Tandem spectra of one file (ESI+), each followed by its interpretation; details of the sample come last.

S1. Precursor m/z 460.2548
strong (>30%): 102.0913 [C5H12NO+]
medium (5-30%): 81.0707 [C6H9+] 103.0948 123.1180 460.2550 [C22H38NO9+ (precursor)]
weak (<5%): 84.0812 89.0602 133.0866 324.8960
-> Likely formula C22H37NO9 ([M+H]+, ion C22H38NO9+). This scan alone may not settle the call. Confidence 0.74. It comes off at 2.5 min.
Chance of each structure for C22H37NO9 [M+H]+: COC(=O)CCC(=O)OCCOC(=O)CCC(=O)OCCN1C(C)(C)CC(O)CC1(C)C (in silico) (0.13); something else (0.87)

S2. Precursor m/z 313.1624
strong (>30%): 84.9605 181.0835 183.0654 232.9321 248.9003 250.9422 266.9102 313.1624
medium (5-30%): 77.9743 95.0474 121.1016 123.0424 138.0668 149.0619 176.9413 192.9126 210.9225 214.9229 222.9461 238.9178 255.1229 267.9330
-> Best ion formula, uncertain: C14H26NaO6+. This scan alone may not settle the call. Some main peaks are unassigned, so the spectrum may be mixed. It comes off at 2.6 min.

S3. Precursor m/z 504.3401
strong (>30%): 89.0597 [C4H9O2+] 133.0858 [C6H13O3+]
medium (5-30%): 87.0449 [C4H7O2+] 177.1147 [C11H15NO+•]
weak (<5%): 102.0923 131.0716 318.3309 437.4364
-> [M+NH4]+ of C22H46O11; best candidate, uncertain: CCOCCOCCOCCOCCOCCOCCOCCOCCOCCOCCO. Confidence 0.63. It comes off at 2.6 min.
Chance of each structure for C22H46O11 [M+NH4]+: CCOCCOCCOCCOCCOCCOCCOCCOCCOCCOCCO (0.63); OCCOCCOCCOCCOCCCCOCCOCCOCCOCCOCCO (0.03); something else (0.34)

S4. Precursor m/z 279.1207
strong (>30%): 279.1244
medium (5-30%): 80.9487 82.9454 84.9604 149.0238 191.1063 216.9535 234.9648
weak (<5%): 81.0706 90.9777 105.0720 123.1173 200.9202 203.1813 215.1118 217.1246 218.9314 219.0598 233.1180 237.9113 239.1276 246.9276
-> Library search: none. Formula: undetermined. Low-mass fragments fit 123.1173 C9H15+, 81.0706 C6H9+. It comes off at 2.6 min.

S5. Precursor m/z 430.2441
strong (>30%): 216.1231 [C10H18NO4+] 430.2433 [C21H36NO8+ (precursor)]
medium (5-30%): 81.0700 [C6H9+] 84.0808 [C5H10N+ tetrahydropyridinium (piperidine type)] 99.0440 [C5H7O2+] 102.0913 [C5H12NO+] 115.0389 [C5H7O3+] 123.1167 [C9H15+] 159.0652 [C7H11O4+] 217.1264
weak (<5%): 176.0915 242.1384 [C12H20NO4+]
-> [M+H]+ of C21H35NO8, probably COC(=O)CCC(=O)OCCN1C(C)(C)CC(OC(=O)CCC(=O)OC)CC1(C)C. Confidence 0.78. It comes off at 2.6 min.
Chance of each structure for C21H35NO8 [M+H]+: COC(=O)CCC(=O)OCCN1C(C)(C)CC(OC(=O)CCC(=O)OC)CC1(C)C (0.78); something else (0.22)

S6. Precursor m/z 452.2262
strong (>30%): 84.0809 [C5H10N+] 298.2004 [C16H28NO4+]
medium (5-30%): 110.0974 123.1182 166.1590 [C11H20N+] 298.1700 299.2044 452.2251 [C21H35NNaO8+ (precursor)]
weak (<5%): 167.1641
-> [M+Na]+ of C21H35NO8; best candidate, uncertain: COC(=O)CCC(=O)OCCN1C(C)(C)CC(OC(=O)CCC(=O)OC)CC1(C)C. Confidence 0.52. It comes off at 2.6 min.
Chance of each structure for C21H35NO8 [M+Na]+: COC(=O)CCC(=O)OCCN1C(C)(C)CC(OC(=O)CCC(=O)OC)CC1(C)C (0.52); something else (0.48)

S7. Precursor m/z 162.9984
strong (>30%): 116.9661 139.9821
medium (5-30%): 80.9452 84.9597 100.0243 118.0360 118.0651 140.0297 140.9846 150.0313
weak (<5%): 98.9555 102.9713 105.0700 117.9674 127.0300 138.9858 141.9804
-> Likely inorganic or metal-containing ion. Confidence 0.80. It comes off at 2.6 min.

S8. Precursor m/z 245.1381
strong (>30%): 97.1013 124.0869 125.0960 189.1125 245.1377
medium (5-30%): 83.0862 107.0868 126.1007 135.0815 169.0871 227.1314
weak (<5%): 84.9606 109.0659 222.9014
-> The ion is C12H21O5+. This scan alone may not settle the call. It comes off at 2.6 min.

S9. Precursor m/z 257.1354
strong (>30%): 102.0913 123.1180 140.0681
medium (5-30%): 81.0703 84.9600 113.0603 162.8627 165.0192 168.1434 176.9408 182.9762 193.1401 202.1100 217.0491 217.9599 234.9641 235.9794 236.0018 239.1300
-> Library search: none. Formula: undetermined. Low-mass fragments fit 102.0913 C5H12NO+, 81.0703 C6H9+. It comes off at 2.6 min.

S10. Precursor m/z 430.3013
strong (>30%): 89.0606 [C4H9O2+] 133.0858 [C6H13O3+] 216.1232 [C10H18NO4+]
medium (5-30%): 87.0442 [C4H7O2+] 123.1179 134.0901 159.0672 177.1134
weak (<5%): 76.0131 90.0637 99.0454 156.0090 217.1287 232.9301 238.2136
-> The ion is C19H44NO9+. This scan alone may not settle the call. Confidence 0.96. It comes off at 2.6 min.

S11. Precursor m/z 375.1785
strong (>30%): 174.0549 [C10H8NO2+] 177.0420 [C9H7NO3+•] 184.1193 [C7H14N5O+] 200.1141 [C7H14N5O2+] 375.1775 [C17H23N6O4+ (precursor)]
medium (5-30%): 87.0799 [C5H11O+] 157.1082 [C6H13N4O+] 159.0335 175.0582 344.1596 [C16H20N6O3+•]
weak (<5%): 98.0602 178.0478 185.1238 345.1695
-> Best ion formula, uncertain: C17H23N6O4+. Confidence 0.51. It comes off at 2.6 min.

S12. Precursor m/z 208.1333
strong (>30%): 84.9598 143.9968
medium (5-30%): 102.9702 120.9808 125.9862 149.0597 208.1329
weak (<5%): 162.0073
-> Best ion formula, uncertain: C12H18NO2+. Some main peaks are unassigned, so the spectrum may be mixed. It comes off at 2.7 min.

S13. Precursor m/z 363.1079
strong (>30%): 149.0596 [C9H9O2+] 151.0390 [C8H7O3+] 178.0623 [C10H10O3+•]
medium (5-30%): 107.0502 121.0648 [C8H9O+] 135.0457 137.0600 [C8H9O2+] 149.0253 150.0659 152.0444 153.0561 163.0409 165.0550 [C9H9O3+] 166.0639 167.0723 177.0548 [C10H9O3+] 195.0679 196.0728 [C10H12O4+•] 313.0758
weak (<5%): 123.0449 [C7H7O2+] 133.0298 193.0505 [C10H9O4+]
-> Likely formula C18H18O8 ([M+H]+, ion C18H19O8+). Confidence 0.88. It comes off at 2.7 min.
Chance of each structure for C18H18O8 [M+H]+: COc1cc(C(=O)C(CO)Oc2ccc(C(=O)O)cc2OC)ccc1O (in silico) (0.18); something else (0.82)

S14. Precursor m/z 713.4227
strong (>30%): 216.1231 [C10H18NO4+] 713.4216 [C36H61N2O12+ (precursor)]
medium (5-30%): 81.0707 [C6H9+] 84.0808 [C5H10N+] 115.0399 [C5H7O3+] 123.1169 [C9H15+] 159.0654 [C7H11O4+] 217.1301 298.2010 [C16H28NO4+] 499.3102 [C23H47O11+]
weak (<5%): 99.0450 102.0919 [C5H12NO+] 166.1606 202.1089 299.2078
-> Best ion formula, uncertain: C36H61N2O12+. Confidence 0.67. It comes off at 2.7 min.

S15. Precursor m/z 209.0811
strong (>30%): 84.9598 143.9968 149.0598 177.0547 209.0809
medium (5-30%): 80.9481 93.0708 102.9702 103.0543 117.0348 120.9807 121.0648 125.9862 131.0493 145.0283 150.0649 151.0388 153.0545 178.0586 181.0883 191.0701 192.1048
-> The ion is C11H13O4+. This scan alone may not settle the call. It comes off at 2.7 min.

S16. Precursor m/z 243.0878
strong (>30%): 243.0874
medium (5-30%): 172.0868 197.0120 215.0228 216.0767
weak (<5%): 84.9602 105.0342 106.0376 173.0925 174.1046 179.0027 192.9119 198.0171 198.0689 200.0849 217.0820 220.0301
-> Best ion formula, uncertain: C12H11N4O2+. This scan alone may not settle the call. It comes off at 2.7 min.

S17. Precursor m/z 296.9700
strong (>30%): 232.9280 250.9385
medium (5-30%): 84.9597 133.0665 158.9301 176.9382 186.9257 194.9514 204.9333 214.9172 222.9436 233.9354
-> Likely inorganic or metal-containing ion. Confidence 0.80. It comes off at 2.7 min.

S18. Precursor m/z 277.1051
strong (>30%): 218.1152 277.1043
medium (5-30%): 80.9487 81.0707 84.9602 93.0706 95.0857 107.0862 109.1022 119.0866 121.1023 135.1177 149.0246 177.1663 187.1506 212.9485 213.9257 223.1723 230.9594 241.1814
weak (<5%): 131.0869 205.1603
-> Best ion formula, uncertain: C13H18NaO5+. It comes off at 2.7 min.

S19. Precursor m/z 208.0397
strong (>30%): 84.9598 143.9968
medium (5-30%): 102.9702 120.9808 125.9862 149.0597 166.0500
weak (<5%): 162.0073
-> Reads as calcium adduct ion (CaC7H10N3O2+). Confidence 0.80. It comes off at 2.8 min.

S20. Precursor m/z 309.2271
strong (>30%): 117.0909 [C6H13O2+]
medium (5-30%): 99.0813 [C6H11O+] 118.0956 175.1331 [C9H19O3+]
weak (<5%): 95.0860 123.1179 202.1096 245.0719 263.0835 309.2297 [C15H33O6+ (precursor)]
-> Likely formula C15H32O6 ([M+H]+, ion C15H33O6+). This scan alone may not settle the call. Confidence 0.88. It comes off at 2.8 min.
Chance of each structure for C15H32O6 [M+H]+: PPG (5), CC(O)COC(C)COC(C)COC(C)COC(C)CO (0.20); OCCCOCCCOCCCOCCCOCCCO (0.07); CC(O)COCC(C)OC(C)COCC(C)OC(C)CO (0.03); something else (0.70)

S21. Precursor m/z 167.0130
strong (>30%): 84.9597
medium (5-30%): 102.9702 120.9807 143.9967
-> Likely inorganic or metal-containing ion. Confidence 0.80. It comes off at 2.8 min.

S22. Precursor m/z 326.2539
strong (>30%): 117.0909 [C6H13O2+] 309.2261 [C15H33O6+ (loss of NH3)]
medium (5-30%): 81.0706 [C6H9+] 121.0297 143.0957 175.1329 [C9H19O3+] 202.1093 233.1767 310.2353
weak (<5%): 118.0952 123.1178 150.0784 193.1450
-> Likely formula C15H32O6 ([M+NH4]+, ion C15H36NO6+). This scan alone may not settle the call. Confidence 0.92. It comes off at 2.8 min.
Chance of each structure for C15H32O6 [M+NH4]+: OCCCOCCCOCCCOCCCOCCCO (0.09); PPG (5), CC(O)COC(C)COC(C)COC(C)COC(C)CO (0.06); something else (0.85)

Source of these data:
Species: Zea mays with Bacillus subtilis
Acquired on: Q-Exactive
Preparation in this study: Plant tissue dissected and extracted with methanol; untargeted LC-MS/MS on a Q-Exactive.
Extract: methanol
Material: corn plant tissue
Treatment: Bacillus subtilis inoculation
Study: Corn-Bacillus Interaction V
